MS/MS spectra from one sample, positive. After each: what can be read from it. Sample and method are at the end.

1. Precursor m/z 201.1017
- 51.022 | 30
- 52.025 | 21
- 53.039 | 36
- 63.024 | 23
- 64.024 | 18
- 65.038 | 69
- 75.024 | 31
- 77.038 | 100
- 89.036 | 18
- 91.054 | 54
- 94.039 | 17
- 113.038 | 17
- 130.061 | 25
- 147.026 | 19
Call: Ion C12H13N2O+, likely [M+H]+ of C12H12N2O; structure open. Confidence 0.80. Retention 95 s.
Peak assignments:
m/z 113.038 C9H5+ (C3H8N2O lost)
m/z 91.054 C7H7+
m/z 77.038 C6H5+
m/z 65.038 C5H5+
m/z 63.024 C5H3+
m/z 53.039 C4H5+
m/z 51.022 C4H3+

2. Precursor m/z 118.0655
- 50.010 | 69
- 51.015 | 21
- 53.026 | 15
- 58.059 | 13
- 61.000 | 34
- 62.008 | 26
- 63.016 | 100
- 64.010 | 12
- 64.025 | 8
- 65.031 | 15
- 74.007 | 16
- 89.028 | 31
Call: Ion formula probably C8H8N+. Some main peaks are unassigned, so the spectrum may be mixed. Retention 84 s.

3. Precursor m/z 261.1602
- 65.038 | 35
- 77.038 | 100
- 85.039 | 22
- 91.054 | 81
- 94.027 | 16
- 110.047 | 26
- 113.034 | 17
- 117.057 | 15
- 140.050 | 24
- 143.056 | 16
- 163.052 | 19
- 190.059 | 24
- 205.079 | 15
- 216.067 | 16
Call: Ion C15H21N2O2+, likely [M+H]+ of C15H20N2O2; structure open. This scan alone may not settle the call. Confidence 0.73. Retention 90 s.
Peak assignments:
m/z 140.050 C10H6N+
m/z 113.034 C4H5N2O2+
m/z 94.027 C5H4NO+
m/z 91.054 C7H7+
m/z 85.039 C3H5N2O+
m/z 77.038 C6H5+
m/z 65.038 C5H5+

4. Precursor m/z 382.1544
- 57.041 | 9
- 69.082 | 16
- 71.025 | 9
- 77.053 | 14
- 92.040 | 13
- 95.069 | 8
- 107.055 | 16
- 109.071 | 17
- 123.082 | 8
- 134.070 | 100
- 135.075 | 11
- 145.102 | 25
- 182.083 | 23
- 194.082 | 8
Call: [M+H]+ of C16H23N5O4S; best candidate, uncertain: CSc1nc(NCC=C(C)C)c2ncn(C3OC(CO)C(O)C3O)c2n1. Class: Purine nucleosides. This scan alone may not settle the call. Confidence 0.58. Retention 98 s.
Peak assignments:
m/z 194.082 C10H12NO3+
m/z 182.083 C6H16NO3S+
m/z 145.102 C11H13+
m/z 134.070 C7H8N3+
Structure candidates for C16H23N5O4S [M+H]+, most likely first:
CSc1nc(NCC=C(C)C)c2ncn(C3OC(CO)C(O)C3O)c2n1 0.58
none of these 0.42

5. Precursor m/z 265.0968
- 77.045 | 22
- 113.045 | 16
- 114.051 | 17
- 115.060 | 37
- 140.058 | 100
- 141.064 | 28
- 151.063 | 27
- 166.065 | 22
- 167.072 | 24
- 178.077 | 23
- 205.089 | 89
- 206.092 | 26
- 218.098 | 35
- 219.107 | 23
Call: Ion C16H13N2O2+, likely [M+H]+ of C16H12N2O2; structure open. This scan alone may not settle the call. Confidence 0.92. Retention 75 s.
Peak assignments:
m/z 166.065 C12H8N+ (C4H5NO2 lost)

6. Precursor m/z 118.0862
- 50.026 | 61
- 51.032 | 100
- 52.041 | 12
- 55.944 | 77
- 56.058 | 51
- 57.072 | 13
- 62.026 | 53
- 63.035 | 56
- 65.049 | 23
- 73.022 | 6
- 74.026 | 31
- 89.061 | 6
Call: Composition C5H12NO2+; not identified further. Some main peaks are unassigned, so the spectrum may be mixed. Retention 98 s.

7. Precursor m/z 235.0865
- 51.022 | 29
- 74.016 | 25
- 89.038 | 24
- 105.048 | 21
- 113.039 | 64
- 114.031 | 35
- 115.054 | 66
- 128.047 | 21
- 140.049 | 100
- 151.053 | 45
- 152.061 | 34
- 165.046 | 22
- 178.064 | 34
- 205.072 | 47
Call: Ion C15H11N2O+, likely [M+H]+ of C15H10N2O; structure open. This scan alone may not settle the call. Confidence 0.87. Retention 100 s.
Peak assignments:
m/z 178.064 C13H8N+ (C2H3NO lost)
m/z 151.053 C12H7+ (C3H4N2O lost)
m/z 140.049 C10H6N+ (C5H5NO lost)
m/z 128.047 C9H6N+
m/z 115.054 C9H7+
m/z 113.039 C9H5+
m/z 89.038 C7H5+
m/z 51.022 C4H3+
Structure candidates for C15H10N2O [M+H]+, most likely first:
Cc1cc(=O)c2nccc3c4ccccc4n1c23 0.14
none of these 0.86

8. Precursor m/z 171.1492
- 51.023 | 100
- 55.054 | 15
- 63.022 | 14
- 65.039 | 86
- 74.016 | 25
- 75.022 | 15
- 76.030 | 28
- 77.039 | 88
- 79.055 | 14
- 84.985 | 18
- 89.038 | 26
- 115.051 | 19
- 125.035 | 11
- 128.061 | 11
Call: Ion C9H19N2O+, likely [M+H]+ of C9H18N2O; structure open. This scan alone may not settle the call. Confidence 0.75. Retention 95 s.
Peak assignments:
m/z 89.038 C7H5+ (C2H14N2O lost)
m/z 79.055 C6H7+ (C3H12N2O lost)
m/z 77.039 C6H5+ (C3H14N2O lost)
m/z 65.039 C5H5+
m/z 63.022 C5H3+
m/z 55.054 C4H7+
m/z 51.023 C4H3+

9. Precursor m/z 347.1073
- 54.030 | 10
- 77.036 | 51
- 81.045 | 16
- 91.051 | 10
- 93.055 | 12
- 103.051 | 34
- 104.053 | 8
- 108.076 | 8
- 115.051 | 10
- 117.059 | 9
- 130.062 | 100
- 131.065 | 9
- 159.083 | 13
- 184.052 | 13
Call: Low-mass fragments fit 81.045 C4H5N2+. Formula: undetermined. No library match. Retention 74 s.

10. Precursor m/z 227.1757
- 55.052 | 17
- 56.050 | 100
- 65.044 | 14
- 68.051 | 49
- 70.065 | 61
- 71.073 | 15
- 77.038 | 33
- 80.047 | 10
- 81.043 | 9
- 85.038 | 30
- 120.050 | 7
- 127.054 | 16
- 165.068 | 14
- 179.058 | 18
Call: Ion formula probably C12H23N2O2+. This scan alone may not settle the call. Confidence 0.69. Retention 85 s.
Peak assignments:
m/z 85.038 C3H5N2O+
m/z 81.043 C4H5N2+
m/z 77.038 C6H5+
m/z 70.065 C4H8N+
m/z 68.051 C4H6N+
m/z 56.050 C3H6N+
Structure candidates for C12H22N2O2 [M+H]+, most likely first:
1-N,2-N-bis(prop-2-enoxy)cyclohexane-1,2-diamine, C=CCONC1CCCCC1NOCC=C 0.10
CC(=NOCC(O)CNC(C)(C)C)C1C=C1 (in silico) 0.08
none of these 0.82

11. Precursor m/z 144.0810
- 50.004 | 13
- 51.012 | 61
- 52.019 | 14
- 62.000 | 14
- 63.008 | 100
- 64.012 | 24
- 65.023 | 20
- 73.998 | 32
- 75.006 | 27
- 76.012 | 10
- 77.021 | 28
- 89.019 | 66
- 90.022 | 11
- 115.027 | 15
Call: Composition C10H10N+; not identified further. This scan alone may not settle the call. Some main peaks are unassigned, so the spectrum may be mixed. Retention 87 s.

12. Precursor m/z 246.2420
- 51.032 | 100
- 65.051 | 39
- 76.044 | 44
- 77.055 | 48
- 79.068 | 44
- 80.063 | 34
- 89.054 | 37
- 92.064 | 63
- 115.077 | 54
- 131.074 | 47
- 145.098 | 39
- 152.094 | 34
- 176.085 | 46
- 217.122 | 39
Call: Composition C14H32NO2+; not identified further. This scan alone may not settle the call. Some main peaks are unassigned, so the spectrum may be mixed. Retention 99 s.

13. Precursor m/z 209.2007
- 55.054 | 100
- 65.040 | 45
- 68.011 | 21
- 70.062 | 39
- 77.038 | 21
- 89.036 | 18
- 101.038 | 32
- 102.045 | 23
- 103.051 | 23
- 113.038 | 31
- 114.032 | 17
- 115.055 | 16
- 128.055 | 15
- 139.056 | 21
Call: Ion formula probably C13H25N2+. This scan alone may not settle the call. Retention 93 s.

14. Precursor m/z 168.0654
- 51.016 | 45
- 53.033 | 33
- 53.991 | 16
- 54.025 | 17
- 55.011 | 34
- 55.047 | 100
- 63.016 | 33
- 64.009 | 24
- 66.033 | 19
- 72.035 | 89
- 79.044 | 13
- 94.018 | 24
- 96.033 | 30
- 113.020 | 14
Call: Ion formula probably C8H10NO3+. This scan alone may not settle the call. Some main peaks are unassigned, so the spectrum may be mixed. Retention 91 s.

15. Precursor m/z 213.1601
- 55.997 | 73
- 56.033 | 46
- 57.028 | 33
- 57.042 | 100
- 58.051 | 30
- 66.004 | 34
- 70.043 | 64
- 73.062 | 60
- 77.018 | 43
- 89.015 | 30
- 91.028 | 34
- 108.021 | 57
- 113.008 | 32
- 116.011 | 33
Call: Ion formula probably C11H21N2O2+. This scan alone may not settle the call. Some main peaks are unassigned, so the spectrum may be mixed. Retention 76 s.

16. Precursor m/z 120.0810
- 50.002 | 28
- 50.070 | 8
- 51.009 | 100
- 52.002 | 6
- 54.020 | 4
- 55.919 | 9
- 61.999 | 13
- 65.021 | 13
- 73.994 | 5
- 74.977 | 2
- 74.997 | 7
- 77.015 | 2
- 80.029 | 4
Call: Ion formula probably C8H10N+. This scan alone may not settle the call. Confidence 0.72. Retention 88 s.
Peak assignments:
m/z 50.002 C3N+ (C5H10 lost)

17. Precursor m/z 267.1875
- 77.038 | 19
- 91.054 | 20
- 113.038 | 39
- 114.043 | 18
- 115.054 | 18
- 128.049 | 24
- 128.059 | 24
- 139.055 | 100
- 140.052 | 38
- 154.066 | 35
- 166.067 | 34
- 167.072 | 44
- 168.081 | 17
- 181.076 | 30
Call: Reads as calcium adduct ion (CaC14H29NO+). Confidence 0.55. Retention 104 s.

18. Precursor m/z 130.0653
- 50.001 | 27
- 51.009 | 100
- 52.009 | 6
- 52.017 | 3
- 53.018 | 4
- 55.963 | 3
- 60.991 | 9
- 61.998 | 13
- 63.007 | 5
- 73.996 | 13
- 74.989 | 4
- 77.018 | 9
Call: Likely Quinoline, c1ccc2ncccc2c1 (C9H7N, [M+H]+). Confidence 0.74. Retention 80 s.
Peak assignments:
m/z 50.001 C3N+ (C6H8 lost)
Structure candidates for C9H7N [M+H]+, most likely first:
Quinoline, c1ccc2ncccc2c1 0.74
Isoquinoline, c1ccc2cnccc2c1 0.06
none of these 0.20

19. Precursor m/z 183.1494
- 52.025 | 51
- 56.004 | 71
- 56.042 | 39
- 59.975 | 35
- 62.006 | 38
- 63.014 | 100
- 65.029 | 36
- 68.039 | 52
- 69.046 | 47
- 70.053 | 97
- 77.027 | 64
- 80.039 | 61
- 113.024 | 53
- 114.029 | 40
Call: Ion formula probably C10H19N2O+. This scan alone may not settle the call. Some main peaks are unassigned, so the spectrum may be mixed. Retention 69 s.

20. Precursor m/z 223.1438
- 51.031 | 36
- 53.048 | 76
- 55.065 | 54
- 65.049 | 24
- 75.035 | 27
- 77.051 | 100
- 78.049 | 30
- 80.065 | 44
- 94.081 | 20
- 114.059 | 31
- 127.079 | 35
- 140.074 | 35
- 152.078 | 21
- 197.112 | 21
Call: Ion formula probably C12H19N2O2+. This scan alone may not settle the call. Some main peaks are unassigned, so the spectrum may be mixed. Retention 98 s.

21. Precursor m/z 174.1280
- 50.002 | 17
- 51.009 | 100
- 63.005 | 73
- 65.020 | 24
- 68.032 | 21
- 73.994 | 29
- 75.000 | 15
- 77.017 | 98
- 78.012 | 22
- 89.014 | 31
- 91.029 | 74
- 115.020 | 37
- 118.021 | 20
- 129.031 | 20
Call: Composition C12H16N+; not identified further. This scan alone may not settle the call. Some main peaks are unassigned, so the spectrum may be mixed. Retention 81 s.

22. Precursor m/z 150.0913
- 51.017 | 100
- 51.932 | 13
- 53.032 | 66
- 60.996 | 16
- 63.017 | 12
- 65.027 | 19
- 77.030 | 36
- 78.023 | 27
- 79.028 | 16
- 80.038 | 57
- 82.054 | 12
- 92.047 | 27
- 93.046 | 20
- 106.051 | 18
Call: Ion C9H12NO+, likely [M+H]+ of C9H11NO; structure open. Some main peaks are unassigned, so the spectrum may be mixed. Retention 83 s.

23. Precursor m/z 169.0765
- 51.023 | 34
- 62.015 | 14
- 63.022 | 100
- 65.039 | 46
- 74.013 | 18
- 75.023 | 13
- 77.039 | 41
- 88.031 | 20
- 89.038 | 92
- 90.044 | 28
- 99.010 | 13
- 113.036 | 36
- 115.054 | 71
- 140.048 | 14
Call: [M+H]+ of C11H8N2; best candidate, uncertain: Norharman, c1ccc2c(c1)[nH]c1cnccc12. Confidence 0.52. Retention 96 s.
Peak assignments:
m/z 140.048 C10H6N+ (CH3N lost)
m/z 115.054 C9H7+ (C2H2N2 lost)
m/z 89.038 C7H5+ (C4H4N2 lost)
m/z 77.039 C6H5+ (C5H4N2 lost)
m/z 65.039 C5H5+
m/z 63.022 C5H3+
m/z 51.023 C4H3+
Structure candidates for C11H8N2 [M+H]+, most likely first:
Norharman, c1ccc2c(c1)[nH]c1cnccc12 0.52
C1=Cc2c[nH]c3cccc(c23)C=N1 0.04
none of these 0.44

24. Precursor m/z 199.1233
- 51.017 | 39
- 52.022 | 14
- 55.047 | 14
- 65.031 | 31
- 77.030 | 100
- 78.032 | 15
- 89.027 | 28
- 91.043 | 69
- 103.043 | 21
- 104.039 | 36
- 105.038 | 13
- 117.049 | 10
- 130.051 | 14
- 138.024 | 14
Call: Composition C13H15N2+; not identified further. This scan alone may not settle the call. Some main peaks are unassigned, so the spectrum may be mixed. Retention 71 s.

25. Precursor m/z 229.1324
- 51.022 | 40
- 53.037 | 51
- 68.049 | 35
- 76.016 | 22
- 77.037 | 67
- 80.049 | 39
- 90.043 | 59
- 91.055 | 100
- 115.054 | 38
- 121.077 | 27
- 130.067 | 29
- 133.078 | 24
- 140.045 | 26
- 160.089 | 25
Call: Ion formula probably C14H17N2O+. Confidence 0.59. Retention 97 s.
Peak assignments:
m/z 121.077 C7H9N2+
m/z 115.054 C9H7+
m/z 91.055 C7H7+
m/z 80.049 C5H6N+
m/z 77.037 C6H5+
m/z 68.049 C4H6N+
m/z 53.037 C4H5+
m/z 51.022 C4H3+
Structure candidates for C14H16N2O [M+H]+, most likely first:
COc1ccc(C2NCCn3cccc32)cc1 0.14
none of these 0.86

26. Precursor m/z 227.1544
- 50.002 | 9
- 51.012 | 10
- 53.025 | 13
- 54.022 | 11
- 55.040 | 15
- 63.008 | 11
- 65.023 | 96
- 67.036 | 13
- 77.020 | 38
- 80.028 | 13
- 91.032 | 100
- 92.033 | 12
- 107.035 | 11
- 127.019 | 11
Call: Ion formula probably C15H19N2+. This scan alone may not settle the call. Some main peaks are unassigned, so the spectrum may be mixed. Retention 82 s.

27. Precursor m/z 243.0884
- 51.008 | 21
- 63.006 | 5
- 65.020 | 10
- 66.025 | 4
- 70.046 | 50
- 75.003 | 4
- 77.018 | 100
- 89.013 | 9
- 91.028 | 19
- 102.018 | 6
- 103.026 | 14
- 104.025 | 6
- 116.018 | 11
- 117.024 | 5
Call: Composition C12H11N4O2+; not identified further. This scan alone may not settle the call. Some main peaks are unassigned, so the spectrum may be mixed. Retention 77 s.

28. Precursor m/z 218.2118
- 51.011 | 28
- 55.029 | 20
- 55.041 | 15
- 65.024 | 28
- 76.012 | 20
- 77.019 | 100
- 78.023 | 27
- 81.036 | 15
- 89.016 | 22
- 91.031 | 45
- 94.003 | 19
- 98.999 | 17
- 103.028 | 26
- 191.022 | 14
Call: Ion formula probably C12H28NO2+. This scan alone may not settle the call. Some main peaks are unassigned, so the spectrum may be mixed. Retention 81 s.

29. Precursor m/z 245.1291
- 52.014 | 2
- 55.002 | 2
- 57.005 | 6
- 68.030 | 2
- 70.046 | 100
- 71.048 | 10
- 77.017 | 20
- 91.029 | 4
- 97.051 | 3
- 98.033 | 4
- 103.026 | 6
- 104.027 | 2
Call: Ion formula probably C14H17N2O2+. This scan alone may not settle the call. Some main peaks are unassigned, so the spectrum may be mixed. Retention 76 s.

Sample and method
Sample origin: Antarctic bacteria
MS platform: Agilent QTOF
Study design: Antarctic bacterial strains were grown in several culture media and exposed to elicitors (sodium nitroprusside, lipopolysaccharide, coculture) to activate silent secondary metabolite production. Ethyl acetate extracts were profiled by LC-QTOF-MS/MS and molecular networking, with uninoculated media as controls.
This injection: medium: YES
Dataset: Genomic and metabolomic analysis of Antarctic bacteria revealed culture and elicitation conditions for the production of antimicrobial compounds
